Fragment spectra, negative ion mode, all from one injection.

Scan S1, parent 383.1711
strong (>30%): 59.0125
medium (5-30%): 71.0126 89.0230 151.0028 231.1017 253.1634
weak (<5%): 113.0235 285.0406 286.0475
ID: Composition C19H27O8-; not identified further. Energy setting: 27.5.

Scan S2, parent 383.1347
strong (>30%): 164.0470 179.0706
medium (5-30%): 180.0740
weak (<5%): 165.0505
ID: Best ion formula, uncertain: C18H23O9-. This spectrum alone may not be enough to confirm it. Energy setting: 27.5.

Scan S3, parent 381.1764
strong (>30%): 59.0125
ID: Best ion formula, uncertain: C16H29O10-. Energy setting: 27.5.

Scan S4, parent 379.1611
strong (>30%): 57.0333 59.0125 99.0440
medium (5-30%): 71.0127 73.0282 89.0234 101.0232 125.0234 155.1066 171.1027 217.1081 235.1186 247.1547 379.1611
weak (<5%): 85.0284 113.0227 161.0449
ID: Best ion formula, uncertain: C16H27O10-. This spectrum alone may not be enough to confirm it. Energy setting: 27.5.

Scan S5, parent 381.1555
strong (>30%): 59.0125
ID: C19H25O8-; most likely C19H26O8 as [M-H]-. No structure assigned. Energy setting: 27.5.

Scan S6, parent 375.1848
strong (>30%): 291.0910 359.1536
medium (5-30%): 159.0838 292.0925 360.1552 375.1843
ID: Ranked ion formulas (unconfirmed): C18H31O6S- (57% of fragment height). Energy setting: 27.5.

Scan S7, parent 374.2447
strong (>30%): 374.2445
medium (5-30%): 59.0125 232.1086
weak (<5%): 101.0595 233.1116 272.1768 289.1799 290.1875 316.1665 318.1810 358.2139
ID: C21H32N3O3-; most likely C21H33N3O3 as [M-H]-. No structure assigned. Confidence 0.80. Energy setting: 27.5.
Ranked candidates for C21H33N3O3 [M-H]-: 47% CC(C)(C)C(=O)Nc1cc(NC(=O)C(C)(C)C)cc(NC(=O)C(C)(C)C)c1; 4% CC(C)(C)C(=O)Nc1ccc(NC(=O)C(C)(C)C)c(NC(=O)C(C)(C)C)c1; 4% N-[3,5-bis(2-methylbutanoylamino)phenyl]-2-methylbutanamide, CCC(C)C(=O)Nc1cc(NC(=O)C(C)CC)cc(NC(=O)C(C)CC)c1; 45% none of these
Peaks: 374.2445 = precursor; 358.2139 = C20H28N3O3-; 316.1665 = C17H22N3O3-; 290.1875 = C16H24N3O2-; 289.1799 = C16H23N3O2-•; 272.1768 = C16H22N3O-; 232.1086 = C12H14N3O2-

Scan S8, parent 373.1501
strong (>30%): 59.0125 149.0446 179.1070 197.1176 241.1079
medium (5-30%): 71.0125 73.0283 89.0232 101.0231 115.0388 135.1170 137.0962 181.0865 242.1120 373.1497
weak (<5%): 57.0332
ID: Neutral losses: C5H8O4 to 241.1079, C6H8O6 to 197.1176. Energy setting: 27.5.

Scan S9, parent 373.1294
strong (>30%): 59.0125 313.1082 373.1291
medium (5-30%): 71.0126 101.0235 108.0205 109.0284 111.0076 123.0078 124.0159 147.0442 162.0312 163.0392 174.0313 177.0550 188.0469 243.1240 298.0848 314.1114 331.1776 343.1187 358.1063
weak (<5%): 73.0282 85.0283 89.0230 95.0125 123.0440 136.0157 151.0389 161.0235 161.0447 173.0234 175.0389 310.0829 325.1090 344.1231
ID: Neutral losses: CH2O to 343.1187, C2H4O2 to 313.1082. By mass alone: 108.0205 C4H2N3O-. Energy setting: 27.5.

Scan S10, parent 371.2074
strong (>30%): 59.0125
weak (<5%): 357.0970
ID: C19H31O7-; most likely C19H32O7 as [M-H]-. No structure assigned. Energy setting: 27.5.

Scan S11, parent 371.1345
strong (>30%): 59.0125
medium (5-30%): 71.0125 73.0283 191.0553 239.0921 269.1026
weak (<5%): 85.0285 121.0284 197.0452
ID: Composition C17H23O9-; not identified further. Energy setting: 27.5.

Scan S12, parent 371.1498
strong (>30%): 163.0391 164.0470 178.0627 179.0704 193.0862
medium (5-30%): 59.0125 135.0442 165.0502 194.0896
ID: C21H23O6-; most likely C21H24O6 as [M-H]-. No structure assigned. Energy setting: 27.5.

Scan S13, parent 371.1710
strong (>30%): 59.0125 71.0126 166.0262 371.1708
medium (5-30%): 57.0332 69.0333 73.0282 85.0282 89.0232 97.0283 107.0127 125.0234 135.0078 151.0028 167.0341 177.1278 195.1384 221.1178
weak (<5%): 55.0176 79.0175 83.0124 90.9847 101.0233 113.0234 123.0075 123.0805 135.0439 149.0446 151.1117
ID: Neutral losses: C6H8O6 to 195.1384. By mass alone: 166.0262 C6H4N3O3-. Energy setting: 27.5.

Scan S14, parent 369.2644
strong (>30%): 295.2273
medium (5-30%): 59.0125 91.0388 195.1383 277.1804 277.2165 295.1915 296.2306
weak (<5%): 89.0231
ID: Ranked ion formulas (unconfirmed): C21H37O5- (29% of fragment height). Energy setting: 27.5.

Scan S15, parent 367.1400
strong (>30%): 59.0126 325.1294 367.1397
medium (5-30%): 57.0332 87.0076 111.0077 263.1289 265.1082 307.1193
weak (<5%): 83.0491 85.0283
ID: C18H23O8-; most likely C18H24O8 as [M-H]-. No structure assigned. Energy setting: 27.5.

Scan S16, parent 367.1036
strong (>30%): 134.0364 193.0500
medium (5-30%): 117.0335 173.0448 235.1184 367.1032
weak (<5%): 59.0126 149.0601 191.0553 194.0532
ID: Best ion formula, uncertain: C17H19O9-. This spectrum alone may not be enough to confirm it. Confidence 0.63. Energy setting: 27.5.
Ranked candidates for C17H20O9 [M-H]-: 20% 3-O-Feruloylquinic acid, COc1cc(C=CC(=O)OC2CC(O)(C(=O)O)CC(O)C2O)ccc1O; 13% 4-Feruloylquinic acid, COc1cc(C=CC(=O)OC2C(O)CC(O)(C(=O)O)CC2O)ccc1O; 7% COc1ccc(C=CC(=O)OC2C(O)CC(O)(C(=O)O)CC2O)cc1O; 5% COc1ccc(C=CC(=O)OC2CC(O)(C(=O)O)CC(O)C2O)cc1O; 4% Methyl chlorogenate, COC(=O)C1(O)CC(O)C(O)C(OC(=O)C=Cc2ccc(O)c(O)c2)C1; 51% none of these
Peaks: 367.1032 = precursor; 193.0500 = C10H9O4-; 191.0553 = C7H11O6-; 173.0448 = C7H9O5-; 149.0601 = C9H9O2-

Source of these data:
Source given for the study: Liriodendron chinense
Instrument: Q Exactive
Title: Reference metabolome of Liriodendron chinense, several tissues, redundant spectra removed
